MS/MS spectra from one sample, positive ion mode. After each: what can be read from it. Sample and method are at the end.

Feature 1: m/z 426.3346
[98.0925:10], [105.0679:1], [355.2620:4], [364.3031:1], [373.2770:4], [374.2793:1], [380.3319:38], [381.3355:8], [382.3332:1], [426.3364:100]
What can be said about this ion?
Ion formula probably C28H44NO2+. Estimated probability 0.89. RT 977 s.

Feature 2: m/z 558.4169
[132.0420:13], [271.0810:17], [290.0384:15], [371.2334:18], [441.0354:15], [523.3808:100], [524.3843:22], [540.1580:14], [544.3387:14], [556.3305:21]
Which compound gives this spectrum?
Precursor loses H2O + NH3 to 523.3808. RT 979 s.

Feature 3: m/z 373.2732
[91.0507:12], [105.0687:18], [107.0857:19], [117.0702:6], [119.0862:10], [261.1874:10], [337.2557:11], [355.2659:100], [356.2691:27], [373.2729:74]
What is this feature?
Ion formula C24H37O3+; adduct and structure open. RT 980 s.

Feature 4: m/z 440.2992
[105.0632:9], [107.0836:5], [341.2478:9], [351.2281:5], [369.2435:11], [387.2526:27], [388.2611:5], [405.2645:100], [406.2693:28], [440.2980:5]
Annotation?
Ion formula probably C24H42NO6+. This spectrum alone may not be enough to confirm it. Estimated probability 0.57. RT 981 s.

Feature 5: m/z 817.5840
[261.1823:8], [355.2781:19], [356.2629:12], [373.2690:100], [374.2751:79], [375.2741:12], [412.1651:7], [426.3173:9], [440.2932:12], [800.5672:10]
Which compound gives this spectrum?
Ion formula probably C48H81O10+. Estimated probability 0.83. RT 981 s.

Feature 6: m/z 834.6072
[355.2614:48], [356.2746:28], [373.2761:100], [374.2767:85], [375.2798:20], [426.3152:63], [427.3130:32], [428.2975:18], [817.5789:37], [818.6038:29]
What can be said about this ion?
Precursor loses NH3 to 817.5789. Ion formula probably C48H84NO10+. Estimated probability 0.51. RT 982 s.

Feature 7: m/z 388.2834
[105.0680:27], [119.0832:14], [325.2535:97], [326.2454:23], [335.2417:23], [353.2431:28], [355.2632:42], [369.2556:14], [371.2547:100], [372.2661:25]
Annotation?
Precursor loses NH3 to 371.2547, H2O + NH3 to 353.2431. Ion formula probably C24H38NO3+. Estimated probability 0.60. RT 983 s.

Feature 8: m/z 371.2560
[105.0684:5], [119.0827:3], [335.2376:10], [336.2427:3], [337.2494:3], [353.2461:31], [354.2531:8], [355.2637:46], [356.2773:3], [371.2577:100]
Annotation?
Precursor loses H2O to 353.2461. Ion formula C24H35O3+; adduct and structure open. Class: Steroids and steroid derivatives. This scan alone may not settle the call. Estimated probability 0.98. RT 986 s.

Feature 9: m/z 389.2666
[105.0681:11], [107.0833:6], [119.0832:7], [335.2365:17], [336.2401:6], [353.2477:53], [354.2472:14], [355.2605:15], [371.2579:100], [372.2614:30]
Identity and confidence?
Likely formula C24H36O4 ([M+H]+, ion C24H37O4+). Class: Steroids and steroid derivatives. Estimated probability 0.79. RT 994 s.

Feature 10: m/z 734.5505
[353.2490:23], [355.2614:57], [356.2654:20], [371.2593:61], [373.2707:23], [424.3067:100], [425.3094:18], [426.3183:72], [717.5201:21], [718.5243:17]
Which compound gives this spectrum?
Precursor loses NH3 to 717.5201. Candidate ion formulas, none certain: C50H72NO3+ (97% of fragment height). RT 1002 s.

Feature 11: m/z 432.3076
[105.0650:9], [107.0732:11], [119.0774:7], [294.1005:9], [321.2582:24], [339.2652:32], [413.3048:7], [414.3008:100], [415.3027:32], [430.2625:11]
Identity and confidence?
Ion formula probably C26H42NO4+. Estimated probability 0.84. RT 1008 s.

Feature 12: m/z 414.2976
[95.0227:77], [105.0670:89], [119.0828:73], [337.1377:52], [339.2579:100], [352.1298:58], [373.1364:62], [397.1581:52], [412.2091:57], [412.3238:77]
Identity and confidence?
Ion formula probably C26H40NO3+. This scan alone may not settle the call. Some main peaks are unassigned, so the spectrum may be mixed. RT 1009 s.

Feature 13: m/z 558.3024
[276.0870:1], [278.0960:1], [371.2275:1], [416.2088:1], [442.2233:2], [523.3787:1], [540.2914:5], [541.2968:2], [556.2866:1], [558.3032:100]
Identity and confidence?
Precursor loses H2O to 540.2914. Candidate ion formulas, none certain: C31H44NO8+ (89% of fragment height); C24H49NO11P+ (89% of fragment height); C26H44N3O10+ (89% of fragment height). RT 1013 s.

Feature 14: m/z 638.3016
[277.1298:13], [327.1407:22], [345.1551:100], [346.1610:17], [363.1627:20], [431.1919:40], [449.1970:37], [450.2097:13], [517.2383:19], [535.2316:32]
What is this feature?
Likely CC(O)CC(=O)OC(C)CC(=O)OC(C)CC(=O)OC(C)CC(=O)OC(C)CC(=O)OC(C)CC(=O)OC(C)CC(=O)O (C28H44O15, [M+NH4]+). Class: Carboxylic acids and derivatives. Estimated probability 0.70. RT 1014 s.
Chance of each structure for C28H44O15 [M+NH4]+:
- CC(O)CC(=O)OC(C)CC(=O)OC(C)CC(=O)OC(C)CC(=O)OC(C)CC(=O)OC(C)CC(=O)OC(C)CC(=O)O (0.70)
- none of these (0.30)

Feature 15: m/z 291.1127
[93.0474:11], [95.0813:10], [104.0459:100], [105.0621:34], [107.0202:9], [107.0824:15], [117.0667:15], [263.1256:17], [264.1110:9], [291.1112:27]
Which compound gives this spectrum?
Ion formula probably C15H19N2O2S+. This spectrum alone may not be enough to confirm it. RT 1017 s.

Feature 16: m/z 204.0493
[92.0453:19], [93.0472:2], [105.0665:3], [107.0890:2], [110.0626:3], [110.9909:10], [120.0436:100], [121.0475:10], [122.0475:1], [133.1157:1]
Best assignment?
Candidate ion formulas, none certain: C8H11FNO2S+ (54% of fragment height); C7H10NO6+ (60% of fragment height). If right, neutral C8H10FNO2S, [M+H]+. RT 1023 s.

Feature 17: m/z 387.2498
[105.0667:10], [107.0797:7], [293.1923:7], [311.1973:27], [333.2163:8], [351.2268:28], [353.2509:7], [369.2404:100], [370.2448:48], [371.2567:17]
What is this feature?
Precursor loses H2O to 369.2404, 2 H2O to 351.2268. Ion formula probably C24H35O4+. This spectrum alone may not be enough to confirm it. Estimated probability 0.63. RT 1025 s.
Chance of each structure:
- 12alpha-hydroxy-3-oxochola-4,6-dien-24-oate, CC(CCC(=O)O)C1CCC2C3C=CC4=CC(=O)CCC4(C)C3CC(O)C12C as [M+H]+ (0.11)
- 3alpha,12alpha-Dihydroxy-6-oxo-5beta-chol-7-en-24-oic Acid, CC(CCC(=O)O)C1CCC2C3=CC(=O)C4CC(O)CCC4(C)C3CC(O)C21C as [M+H-H2O]+ (0.03)
- none of these (0.86)

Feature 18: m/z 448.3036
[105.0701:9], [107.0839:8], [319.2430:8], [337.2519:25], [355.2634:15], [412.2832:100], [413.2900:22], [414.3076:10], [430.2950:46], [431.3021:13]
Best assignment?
Precursor loses 2 H2O to 412.2832. Likely formula C26H41NO5 ([M+H]+, ion C26H42NO5+). Class: Steroids and steroid derivatives. Estimated probability 0.78. RT 1028 s.
Chance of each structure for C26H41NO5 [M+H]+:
- CC(CCC(=O)NCC(=O)O)C1CCC2C3CCC4CC(=O)CCC4(C)C3CC(O)C12C (in silico) (0.08)
- CC(CCC(=O)NCC(=O)O)C1CCC2C3C(O)CC4CC(=O)CCC4(C)C3CCC12C (in silico) (0.04)
- none of these (0.88)

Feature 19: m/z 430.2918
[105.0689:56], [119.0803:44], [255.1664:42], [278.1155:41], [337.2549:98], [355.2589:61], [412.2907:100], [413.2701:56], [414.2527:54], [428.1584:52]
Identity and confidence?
Precursor loses C2H5NO2 to 355.2589. Ion formula probably C26H40NO4+. This scan alone may not settle the call. Some main peaks are unassigned, so the spectrum may be mixed. RT 1030 s.

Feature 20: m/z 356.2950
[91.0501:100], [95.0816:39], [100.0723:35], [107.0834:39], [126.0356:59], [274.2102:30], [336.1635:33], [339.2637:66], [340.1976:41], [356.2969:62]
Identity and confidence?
Precursor loses NH3 to 339.2637. Ion formula probably C24H38NO+. This scan alone may not settle the call. Some main peaks are unassigned, so the spectrum may be mixed. RT 1030 s.

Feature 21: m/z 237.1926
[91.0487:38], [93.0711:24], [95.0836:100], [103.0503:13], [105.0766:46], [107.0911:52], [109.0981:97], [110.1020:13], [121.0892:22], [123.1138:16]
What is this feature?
No confident match or formula. RT 1036 s.

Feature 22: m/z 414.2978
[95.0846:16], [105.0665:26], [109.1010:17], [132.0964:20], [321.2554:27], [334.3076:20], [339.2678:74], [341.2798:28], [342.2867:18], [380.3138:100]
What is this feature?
Ion formula probably C26H40NO3+. This scan alone may not settle the call. RT 1038 s.

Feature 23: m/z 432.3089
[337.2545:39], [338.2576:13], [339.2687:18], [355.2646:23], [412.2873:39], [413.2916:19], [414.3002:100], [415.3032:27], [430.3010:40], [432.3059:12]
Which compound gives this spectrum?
Ion formula probably C26H42NO4+. Estimated probability 0.83. RT 1041 s.

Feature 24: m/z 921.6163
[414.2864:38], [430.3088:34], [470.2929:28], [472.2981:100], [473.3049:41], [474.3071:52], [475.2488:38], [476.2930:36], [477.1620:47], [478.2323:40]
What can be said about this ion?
Ion formula probably C52H86N2NaO10+. This scan alone may not settle the call. Estimated probability 0.86. RT 1042 s.
Chance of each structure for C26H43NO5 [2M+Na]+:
- Glycoursodeoxycholic acid, CC(CCC(=O)NCC(=O)O)C1CCC2C3C(O)CC4CC(O)CCC4(C)C3CCC12C (0.20)
- glycodeoxycholic acid, CC(CCC(=O)NCC(=O)O)C1CCC2C3CCC4CC(O)CCC4(C)C3CC(O)C12C (0.05)
- none of these (0.75)

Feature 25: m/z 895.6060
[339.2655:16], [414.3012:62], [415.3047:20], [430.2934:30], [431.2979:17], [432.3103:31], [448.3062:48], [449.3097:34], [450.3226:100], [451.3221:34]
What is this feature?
Ion formula probably C52H83N2O10+. Class: Steroids and steroid derivatives. Estimated probability 0.64. RT 1044 s.

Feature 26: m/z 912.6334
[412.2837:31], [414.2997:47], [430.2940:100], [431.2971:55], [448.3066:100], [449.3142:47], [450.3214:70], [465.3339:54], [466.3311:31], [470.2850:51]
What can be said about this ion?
Likely formula C26H41NO5 ([2M+NH4]+, ion C52H86N3O10+). Class: Steroids and steroid derivatives. Another ion of the same compound would help confirm this. Estimated probability 0.73. RT 1045 s.

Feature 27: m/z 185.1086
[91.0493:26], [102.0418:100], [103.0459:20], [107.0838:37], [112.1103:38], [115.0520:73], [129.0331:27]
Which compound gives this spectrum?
Ion formula probably C12H13N2+. This scan alone may not settle the call. Some main peaks are unassigned, so the spectrum may be mixed. RT 1048 s.

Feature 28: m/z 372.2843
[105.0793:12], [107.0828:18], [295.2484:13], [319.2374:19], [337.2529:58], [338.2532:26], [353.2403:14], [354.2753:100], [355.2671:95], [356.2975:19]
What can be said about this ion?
Not annotated. RT 1056 s.

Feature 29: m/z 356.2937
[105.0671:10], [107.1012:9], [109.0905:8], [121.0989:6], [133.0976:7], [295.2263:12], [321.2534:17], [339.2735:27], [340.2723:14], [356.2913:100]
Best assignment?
Precursor loses H2O + NH3 to 321.2534. Ion formula probably C24H38NO+. This scan alone may not settle the call. RT 1058 s.

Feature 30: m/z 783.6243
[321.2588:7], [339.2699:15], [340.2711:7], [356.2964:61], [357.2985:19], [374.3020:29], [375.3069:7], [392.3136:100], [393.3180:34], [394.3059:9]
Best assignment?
Ion formula probably C48H83N2O6+. Estimated probability 0.64. RT 1060 s.

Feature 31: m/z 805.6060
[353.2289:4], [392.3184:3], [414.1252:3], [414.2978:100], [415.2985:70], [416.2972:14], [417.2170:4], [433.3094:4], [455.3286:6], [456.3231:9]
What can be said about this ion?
Likely formula C24H41NO3 ([2M+Na]+, ion C48H82N2NaO6+). Class: Steroids and steroid derivatives. Another ion of the same compound would help confirm this. Estimated probability 0.90. RT 1060 s.

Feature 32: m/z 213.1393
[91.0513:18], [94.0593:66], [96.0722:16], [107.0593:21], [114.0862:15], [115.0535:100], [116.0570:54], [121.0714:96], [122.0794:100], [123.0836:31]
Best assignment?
Ion formula C14H17N2+; adduct and structure open. This scan alone may not settle the call. Some main peaks are unassigned, so the spectrum may be mixed. RT 1062 s.

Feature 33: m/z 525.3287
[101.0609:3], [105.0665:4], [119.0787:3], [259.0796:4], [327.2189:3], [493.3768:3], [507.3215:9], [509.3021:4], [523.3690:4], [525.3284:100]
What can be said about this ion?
Small ions: 101.0609 C5H9O2+. RT 1077 s.

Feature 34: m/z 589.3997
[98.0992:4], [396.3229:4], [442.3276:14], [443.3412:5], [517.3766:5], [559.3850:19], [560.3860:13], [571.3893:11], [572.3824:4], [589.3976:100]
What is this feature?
Precursor loses H2O to 571.3893, CH2O to 559.3850, C6H10O4 to 443.3412. Candidate ion formulas, none certain: C37H53N2O4+ (72% of fragment height); C30H58N2O7P+ (72% of fragment height). RT 1083 s.

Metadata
Species: Bacteria (unidentified marine isolate)
MS platform: micrOTOF-Q II
Preparation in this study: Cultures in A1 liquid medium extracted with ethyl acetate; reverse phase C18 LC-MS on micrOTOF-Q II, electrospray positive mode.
Material: bacterial culture extract
Extract: ethyl acetate
Insecticidal activity class: C
Medium: A1 liquid medium
Method: C18 reverse phase, ESI positive, micrOTOF-Q II
Study: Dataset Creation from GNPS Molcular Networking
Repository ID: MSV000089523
